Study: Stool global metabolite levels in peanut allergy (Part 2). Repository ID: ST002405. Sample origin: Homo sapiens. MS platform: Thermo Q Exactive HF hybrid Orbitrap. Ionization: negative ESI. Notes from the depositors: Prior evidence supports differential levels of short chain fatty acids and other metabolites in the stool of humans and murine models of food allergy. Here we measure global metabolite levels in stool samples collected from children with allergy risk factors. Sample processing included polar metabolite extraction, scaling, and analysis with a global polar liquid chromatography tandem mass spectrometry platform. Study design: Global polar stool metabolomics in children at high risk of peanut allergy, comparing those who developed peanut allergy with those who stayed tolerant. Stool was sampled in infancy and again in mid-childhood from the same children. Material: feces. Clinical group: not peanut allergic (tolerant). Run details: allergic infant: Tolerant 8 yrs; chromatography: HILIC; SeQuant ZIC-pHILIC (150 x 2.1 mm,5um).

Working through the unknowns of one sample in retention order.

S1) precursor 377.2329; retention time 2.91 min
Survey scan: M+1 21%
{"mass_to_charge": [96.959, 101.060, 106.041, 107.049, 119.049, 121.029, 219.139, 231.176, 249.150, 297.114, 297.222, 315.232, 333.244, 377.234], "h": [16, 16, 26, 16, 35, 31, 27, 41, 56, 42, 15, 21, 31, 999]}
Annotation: Main product ions: 333.244 C21H33O3-, 297.222 C21H29O-, 249.150 C15H21O3-, 231.176 C16H23O-, 219.139 C14H19O2-. Tentative composition C22H33O5-.

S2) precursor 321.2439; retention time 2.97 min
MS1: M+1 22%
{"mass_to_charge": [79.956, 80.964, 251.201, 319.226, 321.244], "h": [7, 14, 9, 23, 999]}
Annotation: Tentative composition C20H33O3-.

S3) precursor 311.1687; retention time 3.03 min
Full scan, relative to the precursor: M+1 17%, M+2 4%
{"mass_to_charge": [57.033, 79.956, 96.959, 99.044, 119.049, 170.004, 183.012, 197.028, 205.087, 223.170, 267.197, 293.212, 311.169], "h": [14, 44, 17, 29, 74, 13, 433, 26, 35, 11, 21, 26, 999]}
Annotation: Tentative composition C17H27O3S-. This spectrum alone may not be enough to confirm it.
Candidates for C17H28O3S [M-H]-, with the chance of each: 4-undecan-2-ylbenzenesulfonic acid, CCCCCCCCCC(C)c1ccc(S(=O)(=O)O)cc1, p=0.13 | 4-undecan-3-ylbenzenesulfonic acid, CCCCCCCCC(CC)c1ccc(S(=O)(=O)O)cc1, p=0.03 | C11-LAS, CCCCCCC(CCCC)c1ccc(S(=O)(=O)O)cc1, p=0.03 | none of these, p=0.81

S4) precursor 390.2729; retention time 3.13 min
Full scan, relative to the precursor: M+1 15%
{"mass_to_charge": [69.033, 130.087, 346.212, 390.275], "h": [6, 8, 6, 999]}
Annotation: Tentative composition C24H37O4-. What was isolated is the M+1 isotope of that ion.

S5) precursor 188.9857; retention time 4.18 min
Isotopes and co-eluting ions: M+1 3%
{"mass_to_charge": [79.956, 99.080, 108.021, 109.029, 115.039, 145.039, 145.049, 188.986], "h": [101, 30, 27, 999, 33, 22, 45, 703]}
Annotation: Tentative composition C6H5O5S-. This spectrum alone may not be enough to confirm it.

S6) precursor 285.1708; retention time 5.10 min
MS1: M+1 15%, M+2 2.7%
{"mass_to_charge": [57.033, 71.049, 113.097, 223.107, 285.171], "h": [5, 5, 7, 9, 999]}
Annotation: Tentative composition C15H25O5-.

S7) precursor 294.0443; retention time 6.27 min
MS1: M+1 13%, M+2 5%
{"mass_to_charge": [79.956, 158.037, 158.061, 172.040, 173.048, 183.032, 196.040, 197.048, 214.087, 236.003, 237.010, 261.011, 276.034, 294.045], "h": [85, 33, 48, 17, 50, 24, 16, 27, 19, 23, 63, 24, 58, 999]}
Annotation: Peaks explained: 276.034 C13H10NO4S-, 236.003 C10H6NO4S-, 214.087 C13H12NO2-, 158.061 C10H8NO-. Likely formula C13H13NO5S ([M-H]-, ion C13H12NO5S-). Likely class: Naphthalenes.

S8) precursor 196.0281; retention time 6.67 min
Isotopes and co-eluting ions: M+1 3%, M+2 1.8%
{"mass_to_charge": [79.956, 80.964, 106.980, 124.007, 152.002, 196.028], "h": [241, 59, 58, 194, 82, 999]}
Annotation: Likely formula C5H11NO5S ([M-H]-, ion C5H10NO5S-).

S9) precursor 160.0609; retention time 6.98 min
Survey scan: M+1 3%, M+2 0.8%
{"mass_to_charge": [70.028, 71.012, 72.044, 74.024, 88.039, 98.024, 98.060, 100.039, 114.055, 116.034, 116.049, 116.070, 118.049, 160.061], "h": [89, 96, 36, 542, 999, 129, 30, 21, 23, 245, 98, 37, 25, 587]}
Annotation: Ion formula C6H10NO4-; adduct and structure open. This scan alone may not settle the call.

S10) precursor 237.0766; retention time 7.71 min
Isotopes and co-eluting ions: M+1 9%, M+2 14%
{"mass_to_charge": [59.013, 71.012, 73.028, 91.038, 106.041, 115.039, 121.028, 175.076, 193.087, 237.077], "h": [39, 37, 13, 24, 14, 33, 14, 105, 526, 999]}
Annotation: Peaks explained: 193.087 C11H13O3-, 175.076 C11H11O2-. Likely formula C12H14O5 ([M-H]-, ion C12H13O5-).

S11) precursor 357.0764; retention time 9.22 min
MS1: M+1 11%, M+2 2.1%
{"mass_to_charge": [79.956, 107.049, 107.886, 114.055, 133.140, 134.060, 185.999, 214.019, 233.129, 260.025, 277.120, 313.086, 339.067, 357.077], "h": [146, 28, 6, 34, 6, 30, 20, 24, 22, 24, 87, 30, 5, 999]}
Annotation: Likely formula C14H18N2O7S ([M-H]-, ion C14H17N2O7S-).

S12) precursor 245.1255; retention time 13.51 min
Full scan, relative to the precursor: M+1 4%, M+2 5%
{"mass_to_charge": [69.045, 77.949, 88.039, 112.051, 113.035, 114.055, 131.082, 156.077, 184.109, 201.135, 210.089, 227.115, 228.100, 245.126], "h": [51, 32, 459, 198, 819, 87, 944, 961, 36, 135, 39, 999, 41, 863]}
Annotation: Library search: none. No formula scored well. Mass differences fit H2O to 227.115, CO2 to 201.135.

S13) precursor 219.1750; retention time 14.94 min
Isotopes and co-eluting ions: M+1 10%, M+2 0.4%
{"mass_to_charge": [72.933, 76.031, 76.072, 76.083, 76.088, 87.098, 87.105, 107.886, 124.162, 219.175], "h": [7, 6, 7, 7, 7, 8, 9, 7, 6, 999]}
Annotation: Tentative composition C15H23O-. This scan alone may not settle the call.

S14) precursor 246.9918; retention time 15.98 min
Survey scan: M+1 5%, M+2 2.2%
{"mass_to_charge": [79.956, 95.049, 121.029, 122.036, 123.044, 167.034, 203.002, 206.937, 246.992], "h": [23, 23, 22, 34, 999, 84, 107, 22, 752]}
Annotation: Tentative composition C8H7O7S-. This spectrum alone may not be enough to confirm it.
